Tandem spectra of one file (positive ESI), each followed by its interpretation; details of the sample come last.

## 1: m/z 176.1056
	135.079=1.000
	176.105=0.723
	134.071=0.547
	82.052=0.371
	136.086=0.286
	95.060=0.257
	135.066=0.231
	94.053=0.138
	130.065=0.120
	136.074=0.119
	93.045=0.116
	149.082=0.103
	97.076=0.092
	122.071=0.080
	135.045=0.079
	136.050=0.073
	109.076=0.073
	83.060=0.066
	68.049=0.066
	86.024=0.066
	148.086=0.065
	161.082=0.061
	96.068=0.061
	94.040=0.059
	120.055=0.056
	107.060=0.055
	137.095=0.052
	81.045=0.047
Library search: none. Formula: undetermined. By mass alone: 161.082 C8H9N4+, 149.082 C7H9N4+, 148.086 C8H10N3+, 136.086 C7H10N3+, 135.066 C6H7N4+, 134.071 C7H8N3+, 130.065 C9H8N+, 122.071 C6H8N3+, 120.055 C6H6N3+, 109.076 C6H9N2+, 107.060 C6H7N2+, 68.049 C4H6N+. Elutes at 11.9 min.

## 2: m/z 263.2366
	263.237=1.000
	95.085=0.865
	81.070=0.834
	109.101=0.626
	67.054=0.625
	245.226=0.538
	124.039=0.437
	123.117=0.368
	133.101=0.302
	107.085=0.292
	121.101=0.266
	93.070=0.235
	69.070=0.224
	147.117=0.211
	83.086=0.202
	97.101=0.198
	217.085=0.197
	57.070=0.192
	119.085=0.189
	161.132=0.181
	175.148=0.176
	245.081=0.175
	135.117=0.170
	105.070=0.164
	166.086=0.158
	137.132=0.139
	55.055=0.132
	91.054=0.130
Composition C18H31O+; not identified further. Estimated probability 1.00. Elutes at 11.7 min.
Peak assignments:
- 55.055: C4H7+
- 57.070: C4H9+
- 67.054: C5H7+
- 69.070: C5H9+
- 81.070: C6H9+
- 83.086: C6H11+
- 91.054: C7H7+
- 93.070: C7H9+
- 95.085: C7H11+
- 97.101: C7H13+
- 105.070: C8H9+
- 107.085: C8H11+
- 109.101: C8H13+
- 119.085: C9H11+
- 121.101: C9H13+
- 123.117: C9H15+
- 133.101: C10H13+
- 135.117: C10H15+
- 137.132: C10H17+
- 147.117: C11H15+
- 161.132: C12H17+
- 175.148: C13H19+ (loss of C5H12O)
- 245.226: C18H29+ (loss of H2O)
- 263.237: C18H31O+ (precursor)

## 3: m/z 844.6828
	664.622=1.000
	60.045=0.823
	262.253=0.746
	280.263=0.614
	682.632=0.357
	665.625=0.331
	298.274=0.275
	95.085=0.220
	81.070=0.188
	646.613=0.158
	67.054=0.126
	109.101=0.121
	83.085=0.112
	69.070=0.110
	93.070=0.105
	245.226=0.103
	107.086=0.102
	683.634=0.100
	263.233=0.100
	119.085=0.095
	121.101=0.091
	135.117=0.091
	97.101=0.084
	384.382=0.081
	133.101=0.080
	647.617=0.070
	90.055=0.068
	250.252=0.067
Tentatively the lipid HexCer 42:1;O4 (C48H93NO10, [M+H]+). Estimated probability 0.63. Elutes at 11.6 min.
Peak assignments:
- 60.045: C2H6NO+
- 67.054: C5H7+
- 69.070: C5H9+
- 81.070: C6H9+
- 83.085: C6H11+
- 90.055: C3H8NO2+
- 93.070: C7H9+
- 95.085: C7H11+
- 97.101: C7H13+
- 107.086: C8H11+
- 109.101: C8H13+
- 119.085: C9H11+
- 121.101: C9H13+
- 133.101: C10H13+
- 135.117: C10H15+
- 245.226: C18H29+
- 250.252: C17H32N+
- 262.253: C18H32N+
- 280.263: C18H34NO+
- 298.274: C18H36NO2+
- 646.613: C42H80NO3+
- 664.622: C42H82NO4+
- 682.632: C42H84NO5+

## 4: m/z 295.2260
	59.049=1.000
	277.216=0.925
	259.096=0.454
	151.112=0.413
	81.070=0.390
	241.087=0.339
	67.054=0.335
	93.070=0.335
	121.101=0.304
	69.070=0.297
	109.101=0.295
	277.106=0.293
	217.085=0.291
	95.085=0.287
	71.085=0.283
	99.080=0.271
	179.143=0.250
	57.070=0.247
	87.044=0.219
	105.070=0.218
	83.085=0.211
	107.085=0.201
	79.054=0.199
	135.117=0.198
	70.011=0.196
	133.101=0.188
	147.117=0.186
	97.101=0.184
Tentatively the lipid FA 18:3;O (C18H30O3, [M+H]+). Estimated probability 0.50. Elutes at 11.8 min.
Peak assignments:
- 57.070: C4H9+
- 59.049: C3H7O+
- 67.054: C5H7+
- 69.070: C5H9+
- 71.085: C5H11+
- 79.054: C6H7+
- 81.070: C6H9+
- 83.085: C6H11+
- 87.044: C4H7O2+
- 93.070: C7H9+
- 95.085: C7H11+
- 97.101: C7H13+
- 99.080: C6H11O+
- 105.070: C8H9+
- 107.085: C8H11+
- 109.101: C8H13+
- 121.101: C9H13+
- 133.101: C10H13+
- 135.117: C10H15+
- 147.117: C11H15+
- 151.112: C10H15O+
- 179.143: C12H19O+
- 277.216: C18H29O2+ (loss of H2O)

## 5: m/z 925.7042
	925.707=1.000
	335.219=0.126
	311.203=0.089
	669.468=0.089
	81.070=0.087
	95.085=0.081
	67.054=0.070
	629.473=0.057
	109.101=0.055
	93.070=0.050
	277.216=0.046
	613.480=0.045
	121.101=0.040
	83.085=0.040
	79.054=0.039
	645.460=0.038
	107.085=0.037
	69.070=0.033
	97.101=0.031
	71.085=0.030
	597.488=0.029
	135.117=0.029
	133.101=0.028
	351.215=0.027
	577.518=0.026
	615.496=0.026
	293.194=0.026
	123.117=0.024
Ion formula probably C55H98NaO9+. Estimated probability 0.57. Elutes at 11.8 min.
Peak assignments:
- 67.054: C5H7+
- 69.070: C5H9+
- 71.085: C5H11+
- 79.054: C6H7+
- 81.070: C6H9+
- 83.085: C6H11+
- 93.070: C7H9+
- 95.085: C7H11+
- 97.101: C7H13+
- 107.085: C8H11+
- 109.101: C8H13+
- 121.101: C9H13+
- 123.117: C9H15+
- 133.101: C10H13+
- 135.117: C10H15+
- 277.216: C18H29O2+
- 335.219: C18H32NaO4+
- 351.215: C20H31O5+
- 577.518: C37H69O4+
- 597.488: C39H65O4+
- 629.473: C37H66NaO6+
- 669.468: C39H66NaO7+
- 925.707: C55H98NaO9+ (precursor)

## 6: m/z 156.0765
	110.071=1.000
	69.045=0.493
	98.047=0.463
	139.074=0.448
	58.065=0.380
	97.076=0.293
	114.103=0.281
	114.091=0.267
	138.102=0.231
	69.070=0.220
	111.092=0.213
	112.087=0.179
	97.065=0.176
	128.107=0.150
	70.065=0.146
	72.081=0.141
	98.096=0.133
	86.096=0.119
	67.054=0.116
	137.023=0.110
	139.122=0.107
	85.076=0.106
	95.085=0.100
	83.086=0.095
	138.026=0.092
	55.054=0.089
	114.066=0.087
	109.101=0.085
Likely histidine, NC(Cc1c[nH]cn1)C(=O)O (C6H9N3O2, [M+H]+). Estimated probability 0.74. Elutes at 11.7 min.
Peak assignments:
- 55.054: C4H7+
- 58.065: C3H8N+ (loss of C3H2N2O2)
- 67.054: C5H7+ (loss of CH3N3O2)
- 69.045: C3H5N2+ (loss of C3H5NO2)
- 69.070: C5H9+ (loss of CHN3O2)
- 70.065: C4H8N+ (loss of C2H2N2O2)
- 72.081: C4H10N+ (loss of C2N2O2)
- 85.076: C4H9N2+ (loss of C2HNO2)
- 97.076: C5H9N2+ (loss of CHNO2)
- 110.071: C5H8N3+ histidine immonium
- 112.087: C5H10N3+ (loss of CO2)
- 114.066: C4H8N3O+ (loss of C2H2O)
- 139.074: C6H9N3O+•
Chance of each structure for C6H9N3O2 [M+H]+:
- histidine, NC(Cc1c[nH]cn1)C(=O)O, p=0.74
- none of these, p=0.26

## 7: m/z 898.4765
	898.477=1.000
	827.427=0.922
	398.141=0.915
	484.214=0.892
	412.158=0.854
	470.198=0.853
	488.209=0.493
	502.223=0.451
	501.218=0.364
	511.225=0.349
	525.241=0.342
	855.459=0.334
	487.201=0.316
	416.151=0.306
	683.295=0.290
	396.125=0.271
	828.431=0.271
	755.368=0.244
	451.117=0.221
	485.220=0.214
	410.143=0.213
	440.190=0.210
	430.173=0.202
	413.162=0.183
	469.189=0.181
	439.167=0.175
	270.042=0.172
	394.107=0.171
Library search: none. Formula: undetermined. Elutes at 11.7 min.

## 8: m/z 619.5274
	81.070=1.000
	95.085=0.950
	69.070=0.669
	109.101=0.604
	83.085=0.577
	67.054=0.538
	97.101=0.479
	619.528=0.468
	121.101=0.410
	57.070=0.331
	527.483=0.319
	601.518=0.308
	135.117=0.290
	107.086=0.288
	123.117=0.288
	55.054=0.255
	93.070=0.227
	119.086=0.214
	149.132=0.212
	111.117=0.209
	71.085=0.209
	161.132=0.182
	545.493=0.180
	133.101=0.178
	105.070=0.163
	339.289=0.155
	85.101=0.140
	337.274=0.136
Ion C39H71O5+, likely [M+H]+ of C39H70O5; structure open. Estimated probability 0.82. Elutes at 11.6 min.
Peak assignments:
- 55.054: C4H7+
- 57.070: C4H9+
- 67.054: C5H7+
- 69.070: C5H9+
- 71.085: C5H11+
- 81.070: C6H9+
- 83.085: C6H11+
- 85.101: C6H13+
- 93.070: C7H9+
- 95.085: C7H11+
- 97.101: C7H13+
- 105.070: C8H9+
- 107.086: C8H11+
- 109.101: C8H13+
- 111.117: C8H15+
- 119.086: C9H11+
- 121.101: C9H13+
- 123.117: C9H15+
- 133.101: C10H13+
- 135.117: C10H15+
- 149.132: C11H17+
- 161.132: C12H17+
- 337.274: C21H37O3+
- 339.289: C21H39O3+
- 527.483: C36H63O2+ (loss of C3H8O3)
- 545.493: C36H65O3+ (loss of C3H6O2)
- 601.518: C39H69O4+ (loss of H2O)
- 619.528: C39H71O5+ (precursor)

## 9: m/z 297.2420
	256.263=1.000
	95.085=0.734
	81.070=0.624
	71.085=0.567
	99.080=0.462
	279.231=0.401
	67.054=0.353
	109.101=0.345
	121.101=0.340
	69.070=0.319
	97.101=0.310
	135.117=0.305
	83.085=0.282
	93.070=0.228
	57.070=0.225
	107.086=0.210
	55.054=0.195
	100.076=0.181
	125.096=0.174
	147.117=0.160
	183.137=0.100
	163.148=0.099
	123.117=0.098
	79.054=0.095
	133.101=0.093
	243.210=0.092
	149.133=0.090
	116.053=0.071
Composition C18H33O3+; not identified further. Estimated probability 1.00. Elutes at 11.6 min.
Peak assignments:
- 55.054: C4H7+
- 57.070: C4H9+
- 67.054: C5H7+
- 69.070: C5H9+
- 71.085: C5H11+
- 79.054: C6H7+
- 81.070: C6H9+
- 83.085: C6H11+
- 93.070: C7H9+
- 95.085: C7H11+
- 97.101: C7H13+
- 99.080: C6H11O+
- 107.086: C8H11+
- 109.101: C8H13+
- 121.101: C9H13+
- 123.117: C9H15+
- 125.096: C8H13O+
- 133.101: C10H13+
- 135.117: C10H15+
- 147.117: C11H15+
- 149.133: C11H17+
- 163.148: C12H19+
- 183.137: C11H19O2+
- 243.210: C18H27+ (loss of 3 H2O)
- 279.231: C18H31O2+ (loss of H2O)

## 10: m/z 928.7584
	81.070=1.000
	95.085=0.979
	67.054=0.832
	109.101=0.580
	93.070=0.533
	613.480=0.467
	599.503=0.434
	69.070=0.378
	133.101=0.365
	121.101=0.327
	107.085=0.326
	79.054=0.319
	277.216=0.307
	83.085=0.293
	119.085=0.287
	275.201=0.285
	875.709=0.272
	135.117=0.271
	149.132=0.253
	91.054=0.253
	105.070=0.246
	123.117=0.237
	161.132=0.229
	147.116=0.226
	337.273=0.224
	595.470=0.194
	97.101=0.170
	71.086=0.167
Ion formula probably C57H102NO8+. Elutes at 11.8 min.
Peak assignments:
- 67.054: C5H7+
- 69.070: C5H9+
- 71.086: C5H11+
- 79.054: C6H7+
- 81.070: C6H9+
- 83.085: C6H11+
- 91.054: C7H7+
- 93.070: C7H9+
- 95.085: C7H11+
- 97.101: C7H13+
- 105.070: C8H9+
- 107.085: C8H11+
- 109.101: C8H13+
- 119.085: C9H11+
- 121.101: C9H13+
- 123.117: C9H15+
- 133.101: C10H13+
- 135.117: C10H15+
- 147.116: C11H15+
- 149.132: C11H17+
- 161.132: C12H17+
- 275.201: C18H27O2+
- 277.216: C18H29O2+
- 337.273: C21H37O3+
- 595.470: C39H63O4+
- 599.503: C39H67O4+
- 613.480: C39H65O5+
- 875.709: C57H95O6+ (loss of 2 H2O + NH3)

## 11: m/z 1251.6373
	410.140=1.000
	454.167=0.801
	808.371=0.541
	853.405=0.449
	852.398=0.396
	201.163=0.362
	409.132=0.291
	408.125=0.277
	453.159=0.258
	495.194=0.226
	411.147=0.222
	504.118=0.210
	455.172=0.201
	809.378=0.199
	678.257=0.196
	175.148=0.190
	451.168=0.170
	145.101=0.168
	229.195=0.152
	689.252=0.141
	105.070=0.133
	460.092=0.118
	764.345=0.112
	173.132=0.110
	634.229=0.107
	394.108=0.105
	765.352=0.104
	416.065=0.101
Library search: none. Formula: undetermined. By mass alone: 173.132 C13H17+, 145.101 C11H13+, 105.070 C8H9+. Elutes at 11.6 min.

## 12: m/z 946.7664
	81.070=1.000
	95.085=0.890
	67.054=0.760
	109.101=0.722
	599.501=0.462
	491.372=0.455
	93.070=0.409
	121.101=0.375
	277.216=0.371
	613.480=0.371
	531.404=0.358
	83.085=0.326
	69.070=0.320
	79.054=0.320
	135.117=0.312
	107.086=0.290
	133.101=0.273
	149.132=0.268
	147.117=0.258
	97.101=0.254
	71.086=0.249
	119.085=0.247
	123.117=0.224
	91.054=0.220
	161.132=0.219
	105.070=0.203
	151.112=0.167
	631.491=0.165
Ion formula probably C57H104NO9+. Elutes at 11.8 min.
Peak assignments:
- 67.054: C5H7+
- 69.070: C5H9+
- 71.086: C5H11+
- 79.054: C6H7+
- 81.070: C6H9+
- 83.085: C6H11+
- 91.054: C7H7+
- 93.070: C7H9+
- 95.085: C7H11+
- 97.101: C7H13+
- 105.070: C8H9+
- 107.086: C8H11+
- 109.101: C8H13+
- 119.085: C9H11+
- 121.101: C9H13+
- 123.117: C9H15+
- 133.101: C10H13+
- 135.117: C10H15+
- 147.117: C11H15+
- 149.132: C11H17+
- 151.112: C10H15O+
- 161.132: C12H17+
- 277.216: C18H29O2+
- 491.372: C30H51O5+
- 531.404: C33H55O5+
- 599.501: C39H67O4+
- 631.491: C39H67O6+

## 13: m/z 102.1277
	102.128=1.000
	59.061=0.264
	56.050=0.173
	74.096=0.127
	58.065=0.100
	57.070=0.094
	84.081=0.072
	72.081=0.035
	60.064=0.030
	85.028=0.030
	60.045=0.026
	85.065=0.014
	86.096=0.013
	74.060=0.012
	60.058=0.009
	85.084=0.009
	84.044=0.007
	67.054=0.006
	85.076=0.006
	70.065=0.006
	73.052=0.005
Composition C6H16N+; not identified further. Elutes at 11.9 min.

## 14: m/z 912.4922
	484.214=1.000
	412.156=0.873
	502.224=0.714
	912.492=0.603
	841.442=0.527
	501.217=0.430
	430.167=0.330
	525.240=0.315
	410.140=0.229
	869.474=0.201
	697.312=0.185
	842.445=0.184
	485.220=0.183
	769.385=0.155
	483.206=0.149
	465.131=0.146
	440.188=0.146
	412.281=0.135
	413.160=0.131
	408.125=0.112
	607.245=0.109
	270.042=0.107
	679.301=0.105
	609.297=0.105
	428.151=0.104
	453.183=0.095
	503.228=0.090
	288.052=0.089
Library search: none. Formula: undetermined. Elutes at 11.8 min.

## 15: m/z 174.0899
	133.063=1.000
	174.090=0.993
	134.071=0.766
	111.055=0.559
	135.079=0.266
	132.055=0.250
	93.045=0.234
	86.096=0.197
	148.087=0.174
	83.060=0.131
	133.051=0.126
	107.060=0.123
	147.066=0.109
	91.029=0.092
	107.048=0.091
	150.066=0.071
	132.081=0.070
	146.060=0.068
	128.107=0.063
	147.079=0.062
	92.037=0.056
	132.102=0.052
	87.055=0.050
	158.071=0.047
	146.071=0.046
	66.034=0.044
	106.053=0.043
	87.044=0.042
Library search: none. Formula: undetermined. By mass alone: 147.066 C7H7N4+, 134.071 C7H8N3+, 133.051 C6H5N4+, 132.081 C9H10N+, 132.055 C7H6N3+, 107.060 C6H7N2+, 86.096 C5H12N+. Elutes at 11.7 min.

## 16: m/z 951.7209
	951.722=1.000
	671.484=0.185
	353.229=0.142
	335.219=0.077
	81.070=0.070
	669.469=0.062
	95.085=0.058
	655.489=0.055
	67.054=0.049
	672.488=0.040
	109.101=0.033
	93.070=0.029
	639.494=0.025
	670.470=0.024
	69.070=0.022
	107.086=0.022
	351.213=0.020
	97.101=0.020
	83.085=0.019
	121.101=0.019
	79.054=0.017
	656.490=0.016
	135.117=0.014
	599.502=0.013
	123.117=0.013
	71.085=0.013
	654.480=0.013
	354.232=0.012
Ion formula probably C57H100NaO9+. Elutes at 11.9 min.
Peak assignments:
- 67.054: C5H7+
- 69.070: C5H9+
- 71.085: C5H11+
- 79.054: C6H7+
- 81.070: C6H9+
- 83.085: C6H11+
- 93.070: C7H9+
- 95.085: C7H11+
- 97.101: C7H13+
- 107.086: C8H11+
- 109.101: C8H13+
- 121.101: C9H13+
- 123.117: C9H15+
- 135.117: C10H15+
- 335.219: C18H32NaO4+
- 351.213: C18H32NaO5+
- 353.229: C18H34NaO5+
- 599.502: C39H67O4+
- 639.494: C39H68NaO5+
- 655.489: C39H68NaO6+
- 669.469: C39H66NaO7+
- 671.484: C39H68NaO7+
- 951.722: C57H100NaO9+ (precursor)

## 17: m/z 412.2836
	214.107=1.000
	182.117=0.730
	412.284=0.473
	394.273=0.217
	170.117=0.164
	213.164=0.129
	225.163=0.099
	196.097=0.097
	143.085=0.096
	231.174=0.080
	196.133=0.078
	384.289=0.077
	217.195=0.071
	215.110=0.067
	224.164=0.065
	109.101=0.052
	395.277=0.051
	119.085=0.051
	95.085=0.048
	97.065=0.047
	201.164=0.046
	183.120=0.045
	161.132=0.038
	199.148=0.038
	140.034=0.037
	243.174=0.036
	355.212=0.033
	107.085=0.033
Composition C26H38NO3+; not identified further. Likely class: Prenol lipids. Estimated probability 0.99. Elutes at 11.8 min.
Peak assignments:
- 95.085: C7H11+
- 97.065: C6H9O+
- 109.101: C8H13+
- 119.085: C9H11+
- 143.085: C11H11+
- 170.117: C9H16NO2+
- 182.117: C10H16NO2+
- 196.097: C10H14NO3+
- 196.133: C11H18NO2+
- 201.164: C15H21+
- 213.164: C16H21+
- 217.195: C16H25+
- 224.164: C13H22NO2+
- 225.163: C17H21+
- 231.174: C16H23O+
- 384.289: C25H38NO2+ (loss of CO)
- 394.273: C26H36NO2+ (loss of H2O)
- 412.284: C26H38NO3+ (precursor)

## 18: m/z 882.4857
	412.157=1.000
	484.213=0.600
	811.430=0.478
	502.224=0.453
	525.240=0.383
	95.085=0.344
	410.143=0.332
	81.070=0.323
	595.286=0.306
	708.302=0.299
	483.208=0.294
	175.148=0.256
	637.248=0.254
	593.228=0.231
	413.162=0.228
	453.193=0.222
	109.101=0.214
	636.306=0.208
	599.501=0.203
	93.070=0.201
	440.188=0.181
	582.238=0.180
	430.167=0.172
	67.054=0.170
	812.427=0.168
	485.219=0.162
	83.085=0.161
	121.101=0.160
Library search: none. Formula: undetermined. By mass alone: 121.101 C9H13+, 109.101 C8H13+, 95.085 C7H11+, 93.070 C7H9+, 83.085 C6H11+, 81.070 C6H9+, 67.054 C5H7+. Elutes at 11.7 min.

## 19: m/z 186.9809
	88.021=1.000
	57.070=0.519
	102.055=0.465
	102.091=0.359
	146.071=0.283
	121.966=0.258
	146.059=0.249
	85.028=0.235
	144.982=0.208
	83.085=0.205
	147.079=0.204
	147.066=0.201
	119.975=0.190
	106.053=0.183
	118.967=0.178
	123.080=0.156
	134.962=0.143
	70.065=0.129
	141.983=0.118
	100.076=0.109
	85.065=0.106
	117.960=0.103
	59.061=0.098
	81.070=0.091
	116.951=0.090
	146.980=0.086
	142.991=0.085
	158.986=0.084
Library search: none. Formula: undetermined. Elutes at 11.8 min.

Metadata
Species: Alternaria
Acquired on: Q Exactive
Sample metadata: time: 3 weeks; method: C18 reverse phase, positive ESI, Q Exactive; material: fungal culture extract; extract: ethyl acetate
Dataset: Chemical and Genetic Fungal Diversity
Keywords: LCMS, ALTERNARIA
